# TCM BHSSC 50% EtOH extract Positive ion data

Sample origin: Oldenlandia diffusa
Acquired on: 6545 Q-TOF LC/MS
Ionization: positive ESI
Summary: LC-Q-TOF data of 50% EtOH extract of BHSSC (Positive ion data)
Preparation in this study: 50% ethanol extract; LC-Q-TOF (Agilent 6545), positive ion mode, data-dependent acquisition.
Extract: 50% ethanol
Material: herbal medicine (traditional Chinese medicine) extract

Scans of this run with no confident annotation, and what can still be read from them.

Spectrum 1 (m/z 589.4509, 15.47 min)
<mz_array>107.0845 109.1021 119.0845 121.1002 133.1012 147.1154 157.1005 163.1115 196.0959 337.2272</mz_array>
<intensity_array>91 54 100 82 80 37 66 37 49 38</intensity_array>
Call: Low-mass fragments fit 157.1005 C12H13+, 109.1021 C8H13+.

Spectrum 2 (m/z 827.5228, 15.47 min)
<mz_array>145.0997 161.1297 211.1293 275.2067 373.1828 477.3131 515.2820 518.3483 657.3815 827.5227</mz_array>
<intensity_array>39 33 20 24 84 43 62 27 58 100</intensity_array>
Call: Not annotated.

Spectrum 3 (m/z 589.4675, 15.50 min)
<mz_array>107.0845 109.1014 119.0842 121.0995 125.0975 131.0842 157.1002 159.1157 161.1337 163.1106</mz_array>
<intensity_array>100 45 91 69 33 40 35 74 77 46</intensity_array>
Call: Low-mass fragments fit 109.1014 C8H13+.

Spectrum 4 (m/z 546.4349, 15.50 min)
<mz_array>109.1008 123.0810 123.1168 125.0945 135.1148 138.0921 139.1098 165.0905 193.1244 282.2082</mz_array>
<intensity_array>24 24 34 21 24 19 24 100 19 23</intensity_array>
<annotation>"C8H13+" "C8H11O+" "C9H15+" "C8H13O+" "" "" "" "C10H13O2+" "" ""</annotation>
Call: Tentative composition C30H60NO7+.
Chance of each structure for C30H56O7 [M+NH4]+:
Cryptocaryol A, CCCCCCCCCCCCCCCC(O)CC(O)CC(O)CC(O)CC(O)CC1CC=CC(=O)O1 (38%)
other (62%)

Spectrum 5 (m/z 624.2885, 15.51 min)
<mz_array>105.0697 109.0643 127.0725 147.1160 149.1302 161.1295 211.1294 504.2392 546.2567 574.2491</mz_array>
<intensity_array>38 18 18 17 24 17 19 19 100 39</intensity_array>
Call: Low-mass fragments fit 105.0697 C8H9+.

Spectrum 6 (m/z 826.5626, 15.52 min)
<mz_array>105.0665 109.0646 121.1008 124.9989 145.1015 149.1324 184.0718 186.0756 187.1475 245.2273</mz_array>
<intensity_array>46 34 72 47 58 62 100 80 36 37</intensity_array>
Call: Low-mass fragments fit 149.1324 C11H17+, 145.1015 C11H13+.

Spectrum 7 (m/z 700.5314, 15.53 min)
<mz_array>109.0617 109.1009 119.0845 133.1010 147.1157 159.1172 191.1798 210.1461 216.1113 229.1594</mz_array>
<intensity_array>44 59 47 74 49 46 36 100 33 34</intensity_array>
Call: Low-mass fragments fit 159.1172 C12H15+, 109.1009 C8H13+.

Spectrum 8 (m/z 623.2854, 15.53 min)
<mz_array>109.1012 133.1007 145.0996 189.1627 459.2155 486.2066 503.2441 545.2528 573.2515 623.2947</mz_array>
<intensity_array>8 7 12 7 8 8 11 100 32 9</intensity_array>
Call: Low-mass fragments fit 109.1012 C8H13+.

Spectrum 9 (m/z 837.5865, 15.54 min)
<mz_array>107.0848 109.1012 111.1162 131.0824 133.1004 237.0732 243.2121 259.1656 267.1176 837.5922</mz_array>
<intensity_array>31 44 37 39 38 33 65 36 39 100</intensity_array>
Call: Low-mass fragments fit 111.1162 C8H15+, 109.1012 C8H13+.

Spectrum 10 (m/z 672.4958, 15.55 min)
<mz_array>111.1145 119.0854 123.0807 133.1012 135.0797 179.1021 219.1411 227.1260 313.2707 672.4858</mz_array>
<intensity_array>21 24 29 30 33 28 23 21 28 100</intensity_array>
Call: Low-mass fragments fit 119.0854 C9H11+.

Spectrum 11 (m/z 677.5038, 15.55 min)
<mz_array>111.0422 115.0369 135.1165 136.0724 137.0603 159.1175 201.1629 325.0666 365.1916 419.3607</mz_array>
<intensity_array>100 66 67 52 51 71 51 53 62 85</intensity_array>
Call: Low-mass fragments fit 135.1165 C10H15+.

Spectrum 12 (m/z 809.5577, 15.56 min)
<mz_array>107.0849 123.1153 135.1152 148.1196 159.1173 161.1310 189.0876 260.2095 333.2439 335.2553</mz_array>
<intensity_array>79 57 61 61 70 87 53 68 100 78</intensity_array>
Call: Low-mass fragments fit 159.1173 C12H15+.

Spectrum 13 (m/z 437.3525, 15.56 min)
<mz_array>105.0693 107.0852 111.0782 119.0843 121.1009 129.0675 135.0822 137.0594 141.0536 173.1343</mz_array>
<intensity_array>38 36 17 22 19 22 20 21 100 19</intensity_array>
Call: Low-mass fragments fit 107.0852 C8H11+, 105.0693 C8H9+.

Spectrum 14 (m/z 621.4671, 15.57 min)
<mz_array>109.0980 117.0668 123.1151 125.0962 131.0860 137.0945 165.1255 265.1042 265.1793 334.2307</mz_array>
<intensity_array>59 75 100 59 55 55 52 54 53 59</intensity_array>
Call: Low-mass fragments fit 131.0860 C10H11+.

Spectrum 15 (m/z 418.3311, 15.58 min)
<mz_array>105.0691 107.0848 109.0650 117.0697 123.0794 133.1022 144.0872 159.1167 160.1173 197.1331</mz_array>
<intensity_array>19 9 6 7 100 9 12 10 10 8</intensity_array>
<annotation>"C8H9+" "C8H11+" "C7H9O+" "C9H9+" "C8H11O+" "" "" "C12H15+" "" "C15H17+"</annotation>
Call: Tentative composition C26H44NO3+.
Chance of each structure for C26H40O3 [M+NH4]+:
CC(CCCCC(=O)O)C1CCC2C3CCC4=CC(=O)CCC4(C)C3CCC12C (11%)
other (89%)

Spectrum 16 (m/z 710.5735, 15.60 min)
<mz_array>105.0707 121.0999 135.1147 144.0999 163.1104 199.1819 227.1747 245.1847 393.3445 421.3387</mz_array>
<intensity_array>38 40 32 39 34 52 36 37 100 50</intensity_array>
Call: Unassigned.

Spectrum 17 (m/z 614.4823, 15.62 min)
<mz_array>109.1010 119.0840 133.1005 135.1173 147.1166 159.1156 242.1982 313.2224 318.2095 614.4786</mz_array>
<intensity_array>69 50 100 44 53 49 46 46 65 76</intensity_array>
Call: Low-mass fragments fit 147.1166 C11H15+, 135.1173 C10H15+, 109.1010 C8H13+.

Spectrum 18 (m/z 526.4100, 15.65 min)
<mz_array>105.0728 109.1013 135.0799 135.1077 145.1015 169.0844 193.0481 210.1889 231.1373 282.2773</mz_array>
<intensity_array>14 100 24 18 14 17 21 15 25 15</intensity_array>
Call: Low-mass fragments fit 145.1015 C11H13+, 109.1013 C8H13+.

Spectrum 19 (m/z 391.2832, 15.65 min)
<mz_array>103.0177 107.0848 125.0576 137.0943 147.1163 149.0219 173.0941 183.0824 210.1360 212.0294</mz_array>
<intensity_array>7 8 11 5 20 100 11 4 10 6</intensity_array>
<annotation>"" "C8H11+" "" "C9H13O+" "C11H15+" "C8H5O3+" "C12H13O+" "" "" ""</annotation>
Call: Ion C24H39O4+, likely [M+H]+ of C24H38O4; structure open. Class: Benzene and substituted derivatives.

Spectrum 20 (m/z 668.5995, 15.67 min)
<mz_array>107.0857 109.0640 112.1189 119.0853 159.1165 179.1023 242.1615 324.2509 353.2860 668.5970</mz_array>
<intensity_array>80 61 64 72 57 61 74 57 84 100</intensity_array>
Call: Low-mass fragments fit 159.1165 C12H15+, 119.0853 C9H11+, 107.0857 C8H11+.

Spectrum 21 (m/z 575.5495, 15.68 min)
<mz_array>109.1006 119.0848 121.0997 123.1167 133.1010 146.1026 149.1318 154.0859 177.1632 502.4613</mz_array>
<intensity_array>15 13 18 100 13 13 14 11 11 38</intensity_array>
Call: Candidate ion formulas, none certain: C37H71N2O2+ 0.67. If C37H71N2O2+: main product ions: 502.4613 C33H60NO2+, 177.1632 C13H21+, 154.0859 C8H12NO2+, 149.1318 C11H17+, 123.1167 C9H15+, 119.0848 C9H11+, 109.1006 C8H13+.

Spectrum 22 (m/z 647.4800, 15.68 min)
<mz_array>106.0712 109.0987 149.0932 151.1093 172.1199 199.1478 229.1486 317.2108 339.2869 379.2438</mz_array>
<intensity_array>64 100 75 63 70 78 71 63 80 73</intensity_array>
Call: Unknown.

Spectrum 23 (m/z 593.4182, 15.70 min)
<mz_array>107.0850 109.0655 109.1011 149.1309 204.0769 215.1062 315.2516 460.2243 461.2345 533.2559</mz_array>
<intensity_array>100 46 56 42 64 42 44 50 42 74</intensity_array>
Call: Low-mass fragments fit 109.1011 C8H13+, 109.0655 C7H9O+, 107.0850 C8H11+.

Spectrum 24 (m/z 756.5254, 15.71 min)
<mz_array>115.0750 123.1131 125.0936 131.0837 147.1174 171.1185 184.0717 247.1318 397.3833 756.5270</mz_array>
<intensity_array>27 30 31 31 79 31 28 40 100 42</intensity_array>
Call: Low-mass fragments fit 147.1174 C11H15+.

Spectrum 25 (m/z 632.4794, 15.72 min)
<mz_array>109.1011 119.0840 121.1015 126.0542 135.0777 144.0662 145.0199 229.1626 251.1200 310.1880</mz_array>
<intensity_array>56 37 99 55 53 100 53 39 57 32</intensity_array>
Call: Low-mass fragments fit 109.1011 C8H13+.

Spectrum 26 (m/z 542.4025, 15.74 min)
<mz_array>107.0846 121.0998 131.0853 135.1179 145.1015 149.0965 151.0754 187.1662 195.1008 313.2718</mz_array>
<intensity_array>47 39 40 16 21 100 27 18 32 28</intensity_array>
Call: Low-mass fragments fit 149.0965 C10H13O+, 145.1015 C11H13+, 131.0853 C10H11+.

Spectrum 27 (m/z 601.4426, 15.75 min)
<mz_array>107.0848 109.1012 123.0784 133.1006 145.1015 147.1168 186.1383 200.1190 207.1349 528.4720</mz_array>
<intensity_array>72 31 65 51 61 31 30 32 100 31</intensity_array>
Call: Low-mass fragments fit 147.1168 C11H15+, 145.1015 C11H13+, 109.1012 C8H13+.

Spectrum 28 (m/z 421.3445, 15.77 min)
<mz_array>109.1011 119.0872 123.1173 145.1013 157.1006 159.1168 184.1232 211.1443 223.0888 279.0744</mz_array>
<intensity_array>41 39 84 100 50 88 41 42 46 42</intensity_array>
<annotation>"C8H13+" "" "C9H15+" "C11H13+" "C12H13+" "C12H15+" "" "" "" ""</annotation>
Call: Tentative composition C30H45O+. Another ion of the same compound would help confirm this.

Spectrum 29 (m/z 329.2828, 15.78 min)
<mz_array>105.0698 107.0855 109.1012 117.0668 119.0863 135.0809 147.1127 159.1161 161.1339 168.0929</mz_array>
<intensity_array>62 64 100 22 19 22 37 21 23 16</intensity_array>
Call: Candidate ion formulas, none certain: C23H37O+ 0.68. If C23H37O+: assigned ions: 159.1161 C12H15+, 135.0809 C9H11O+, 119.0863 C9H11+, 109.1012 C8H13+, 107.0855 C8H11+, 105.0698 C8H9+.

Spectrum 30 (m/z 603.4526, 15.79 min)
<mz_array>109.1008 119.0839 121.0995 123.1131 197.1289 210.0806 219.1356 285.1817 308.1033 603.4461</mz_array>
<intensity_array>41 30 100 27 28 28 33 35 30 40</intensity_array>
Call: Low-mass fragments fit 109.1008 C8H13+.

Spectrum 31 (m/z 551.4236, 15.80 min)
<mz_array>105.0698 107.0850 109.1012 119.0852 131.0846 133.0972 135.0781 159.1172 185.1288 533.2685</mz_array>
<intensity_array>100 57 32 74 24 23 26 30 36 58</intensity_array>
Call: Low-mass fragments fit 159.1172 C12H15+, 119.0852 C9H11+, 109.1012 C8H13+, 107.0850 C8H11+, 105.0698 C8H9+.

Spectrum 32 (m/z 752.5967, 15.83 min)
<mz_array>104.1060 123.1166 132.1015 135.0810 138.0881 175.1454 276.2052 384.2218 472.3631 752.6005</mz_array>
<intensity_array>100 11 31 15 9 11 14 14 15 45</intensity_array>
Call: Low-mass fragments fit 135.0810 C9H11O+, 123.1166 C9H15+, 104.1060 C5H14NO+. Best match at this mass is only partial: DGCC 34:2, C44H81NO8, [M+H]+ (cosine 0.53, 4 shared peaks).

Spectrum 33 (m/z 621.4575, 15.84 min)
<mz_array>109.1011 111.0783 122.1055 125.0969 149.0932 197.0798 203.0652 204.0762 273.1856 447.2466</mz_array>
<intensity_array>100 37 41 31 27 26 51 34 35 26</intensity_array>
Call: Low-mass fragments fit 125.0969 C8H13O+, 109.1011 C8H13+.

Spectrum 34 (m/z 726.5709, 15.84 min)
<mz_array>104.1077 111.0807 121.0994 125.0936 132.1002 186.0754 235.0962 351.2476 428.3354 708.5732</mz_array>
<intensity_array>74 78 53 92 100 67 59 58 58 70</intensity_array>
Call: Low-mass fragments fit 104.1077 C5H14NO+.
